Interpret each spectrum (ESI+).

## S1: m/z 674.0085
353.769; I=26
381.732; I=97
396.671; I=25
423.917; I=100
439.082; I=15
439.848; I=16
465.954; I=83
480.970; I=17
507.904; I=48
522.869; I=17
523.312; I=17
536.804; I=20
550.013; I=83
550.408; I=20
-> Reads as inorganic or metal-containing ion. Confidence 0.65. RT = 1988 s

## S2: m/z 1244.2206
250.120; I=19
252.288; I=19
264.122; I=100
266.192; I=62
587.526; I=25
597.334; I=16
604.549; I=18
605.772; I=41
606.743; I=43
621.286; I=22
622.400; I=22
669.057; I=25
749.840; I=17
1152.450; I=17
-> Ion formula probably C80H159N2O6+. This ion alone may not settle the call. Much of the strong signal is not assigned to this ion. RT = 1988 s

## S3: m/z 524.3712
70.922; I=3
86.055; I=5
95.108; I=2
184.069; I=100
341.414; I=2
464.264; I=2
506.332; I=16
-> The ion is C26H55NO7P+. RT = 1984 s

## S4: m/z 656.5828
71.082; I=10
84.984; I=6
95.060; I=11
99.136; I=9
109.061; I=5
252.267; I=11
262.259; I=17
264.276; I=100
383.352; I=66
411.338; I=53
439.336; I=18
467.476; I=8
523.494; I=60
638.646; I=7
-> Ion formula probably C39H78NO6+. RT = 1987 s

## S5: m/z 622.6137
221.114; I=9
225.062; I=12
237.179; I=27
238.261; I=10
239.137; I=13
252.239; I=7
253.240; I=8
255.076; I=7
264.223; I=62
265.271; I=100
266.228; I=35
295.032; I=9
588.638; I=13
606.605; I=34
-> Ion formula probably C40H80NO3+. Much of the strong signal is not assigned to this ion. RT = 1984 s

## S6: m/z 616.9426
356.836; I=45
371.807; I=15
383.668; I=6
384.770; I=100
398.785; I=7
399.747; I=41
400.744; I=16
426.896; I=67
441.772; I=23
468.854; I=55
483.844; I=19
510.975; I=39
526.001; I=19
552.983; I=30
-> Reads as inorganic or metal-containing ion. Confidence 0.65. RT = 1987 s

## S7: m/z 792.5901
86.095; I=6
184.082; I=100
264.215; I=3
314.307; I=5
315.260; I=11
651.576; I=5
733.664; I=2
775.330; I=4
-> The ion is C46H83NO7P+. This scan alone may not settle the call. RT = 1986 s

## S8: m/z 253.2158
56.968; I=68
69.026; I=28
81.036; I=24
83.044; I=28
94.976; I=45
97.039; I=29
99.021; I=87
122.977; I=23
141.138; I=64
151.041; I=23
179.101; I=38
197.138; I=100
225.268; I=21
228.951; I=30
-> Unknown. RT = 1986 s

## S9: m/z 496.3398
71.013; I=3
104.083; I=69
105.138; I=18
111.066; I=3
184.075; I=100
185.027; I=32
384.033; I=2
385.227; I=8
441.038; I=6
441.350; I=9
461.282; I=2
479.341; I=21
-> Ion formula probably C24H51NO7P+. Class: Glycerophospholipids. Confidence 0.88. RT = 1988 s.
Fragment ions: 184.075 = C12H10NO+

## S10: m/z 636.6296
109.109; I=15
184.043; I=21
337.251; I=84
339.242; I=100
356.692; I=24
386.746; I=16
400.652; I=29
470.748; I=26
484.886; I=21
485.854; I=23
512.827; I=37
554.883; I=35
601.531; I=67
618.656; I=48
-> No annotation. RT = 1985 s

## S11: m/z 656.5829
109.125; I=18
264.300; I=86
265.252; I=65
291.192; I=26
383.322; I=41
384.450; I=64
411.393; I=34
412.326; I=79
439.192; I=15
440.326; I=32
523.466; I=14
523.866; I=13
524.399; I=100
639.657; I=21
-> Ion formula probably C39H78NO6+. Much of the strong signal is not assigned to this ion. RT = 1988 s

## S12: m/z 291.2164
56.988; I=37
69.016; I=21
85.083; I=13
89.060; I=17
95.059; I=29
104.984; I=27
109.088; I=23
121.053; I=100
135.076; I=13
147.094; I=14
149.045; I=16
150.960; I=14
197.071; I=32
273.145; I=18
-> Not annotated. RT = 1987 s

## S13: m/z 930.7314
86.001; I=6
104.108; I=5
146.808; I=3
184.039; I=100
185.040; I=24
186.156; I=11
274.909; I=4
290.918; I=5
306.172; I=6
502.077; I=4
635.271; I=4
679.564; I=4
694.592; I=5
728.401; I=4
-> A weak lead: PC O-48:7, C56H100NO7P, [M+H]+. Confidence 0.57. RT = 1984 s.
Fragment ions: 184.039 = C11H6NO2+

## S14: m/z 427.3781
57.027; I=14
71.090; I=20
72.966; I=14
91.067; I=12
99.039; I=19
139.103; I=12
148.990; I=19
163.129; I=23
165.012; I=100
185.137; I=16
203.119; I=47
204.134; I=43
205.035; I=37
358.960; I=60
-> The ion is C26H51O4+. This scan alone may not settle the call. Much of the strong signal is not assigned to this ion. RT = 1984 s

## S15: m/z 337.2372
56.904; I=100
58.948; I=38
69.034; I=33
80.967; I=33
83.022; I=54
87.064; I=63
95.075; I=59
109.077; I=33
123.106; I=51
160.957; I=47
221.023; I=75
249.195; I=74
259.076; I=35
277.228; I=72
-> Ion formula probably C20H33O4+. Much of the strong signal is not assigned to this ion. RT = 1985 s

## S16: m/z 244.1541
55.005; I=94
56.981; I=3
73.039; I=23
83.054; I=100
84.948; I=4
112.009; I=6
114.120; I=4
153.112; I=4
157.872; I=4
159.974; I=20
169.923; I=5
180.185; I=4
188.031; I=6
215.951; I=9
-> Ion formula probably C12H22NO4+. Much of the strong signal is not assigned to this ion. RT = 1983 s

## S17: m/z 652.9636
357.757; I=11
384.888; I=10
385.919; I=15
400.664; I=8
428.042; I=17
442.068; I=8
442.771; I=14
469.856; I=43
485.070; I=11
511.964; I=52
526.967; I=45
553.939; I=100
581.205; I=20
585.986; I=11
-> Reads as inorganic or metal-containing ion. Confidence 0.65. RT = 1986 s

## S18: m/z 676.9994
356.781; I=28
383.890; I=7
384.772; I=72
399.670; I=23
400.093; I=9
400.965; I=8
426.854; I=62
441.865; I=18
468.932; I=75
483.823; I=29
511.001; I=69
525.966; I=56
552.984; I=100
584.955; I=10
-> Reads as inorganic or metal-containing ion. Confidence 0.65. RT = 1985 s

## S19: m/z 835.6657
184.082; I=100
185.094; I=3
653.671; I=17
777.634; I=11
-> Ion C47H93N2NaO6P+, likely [M+Na]+ of C47H93N2O6P; structure open. This scan alone may not settle the call. Confidence 0.81. RT = 1985 s

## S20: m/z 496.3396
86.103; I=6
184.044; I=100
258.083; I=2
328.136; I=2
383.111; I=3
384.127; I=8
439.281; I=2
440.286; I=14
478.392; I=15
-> The ion is C24H51NO7P+. RT = 1986 s

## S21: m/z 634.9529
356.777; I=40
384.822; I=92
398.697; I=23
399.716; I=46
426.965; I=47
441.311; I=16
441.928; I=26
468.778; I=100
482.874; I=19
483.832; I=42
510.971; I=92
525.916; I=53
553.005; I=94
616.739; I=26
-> Reads as inorganic or metal-containing ion. Confidence 0.65. RT = 1986 s

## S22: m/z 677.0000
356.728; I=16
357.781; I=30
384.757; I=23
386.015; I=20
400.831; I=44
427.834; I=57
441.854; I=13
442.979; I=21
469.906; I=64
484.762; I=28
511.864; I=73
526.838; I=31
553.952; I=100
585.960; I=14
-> Reads as inorganic or metal-containing ion. Confidence 0.65. RT = 1986 s

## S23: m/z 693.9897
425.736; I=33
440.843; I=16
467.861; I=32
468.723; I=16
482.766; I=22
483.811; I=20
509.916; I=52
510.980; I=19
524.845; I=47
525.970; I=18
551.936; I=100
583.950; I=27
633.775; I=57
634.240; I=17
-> Reads as inorganic or metal-containing ion. Confidence 0.65. RT = 1985 s

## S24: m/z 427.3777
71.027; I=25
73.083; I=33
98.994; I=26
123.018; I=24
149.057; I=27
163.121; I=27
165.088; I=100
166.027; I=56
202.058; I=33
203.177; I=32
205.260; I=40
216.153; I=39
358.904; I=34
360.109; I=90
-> The ion is C26H51O4+. This scan alone may not settle the call. Much of the strong signal is not assigned to this ion. RT = 1985 s

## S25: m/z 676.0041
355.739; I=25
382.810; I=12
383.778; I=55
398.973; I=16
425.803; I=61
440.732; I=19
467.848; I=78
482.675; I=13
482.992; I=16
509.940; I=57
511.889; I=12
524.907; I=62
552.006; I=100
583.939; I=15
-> Reads as inorganic or metal-containing ion. Confidence 0.65. RT = 1984 s

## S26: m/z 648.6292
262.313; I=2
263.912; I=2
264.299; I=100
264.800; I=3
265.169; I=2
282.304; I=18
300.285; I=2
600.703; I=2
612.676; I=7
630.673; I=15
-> The ion is C42H82NO3+. This scan alone may not settle the call. Much of the strong signal is not assigned to this ion. RT = 1986 s

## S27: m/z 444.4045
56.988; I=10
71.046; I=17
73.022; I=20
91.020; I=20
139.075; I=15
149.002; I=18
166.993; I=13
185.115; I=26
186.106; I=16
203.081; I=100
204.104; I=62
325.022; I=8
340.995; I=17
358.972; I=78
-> Ion formula probably C26H54NO4+. Much of the strong signal is not assigned to this ion. RT = 1986 s

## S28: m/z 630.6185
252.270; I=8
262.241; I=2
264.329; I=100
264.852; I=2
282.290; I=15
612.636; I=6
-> Ion formula probably C42H80NO2+. Much of the strong signal is not assigned to this ion. RT = 1986 s

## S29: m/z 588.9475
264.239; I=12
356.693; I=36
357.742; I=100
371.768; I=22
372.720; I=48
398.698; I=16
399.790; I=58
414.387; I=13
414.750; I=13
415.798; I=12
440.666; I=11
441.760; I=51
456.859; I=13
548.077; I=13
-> Reads as inorganic or metal-containing ion. Confidence 0.65. RT = 1985 s

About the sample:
Source: Homo sapiens
MS platform: Orbitrap Eclipse
Material: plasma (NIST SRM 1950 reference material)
Method: MS/MS in quadrupole linear ion trap
Study: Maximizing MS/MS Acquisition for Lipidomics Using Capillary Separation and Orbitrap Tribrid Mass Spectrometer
